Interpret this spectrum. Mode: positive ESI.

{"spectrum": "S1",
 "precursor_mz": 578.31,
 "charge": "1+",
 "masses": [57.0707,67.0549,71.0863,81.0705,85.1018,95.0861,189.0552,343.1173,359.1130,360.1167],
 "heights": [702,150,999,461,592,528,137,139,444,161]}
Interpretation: Fragments with one fitting formula: 95.0861 C7H11+, 85.1018 C6H13+, 81.0705 C6H9+, 67.0549 C5H7+. No confident formula. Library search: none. Elutes at 6.6 min.

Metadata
Species: Euphorbiaceae
Mass spectrometer: Q-Exactive Plus
Study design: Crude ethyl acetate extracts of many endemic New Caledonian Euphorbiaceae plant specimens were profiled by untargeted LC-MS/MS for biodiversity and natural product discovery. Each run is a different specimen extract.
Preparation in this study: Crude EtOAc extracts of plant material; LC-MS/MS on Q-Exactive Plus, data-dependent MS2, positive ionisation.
Setting: New Caledonia
Extract: ethyl acetate
Method: Q-Exactive Plus, ddMS2, positive mode
Material: plant crude extract
Study: New Caledonian Euphorbiaceae part2
MassIVE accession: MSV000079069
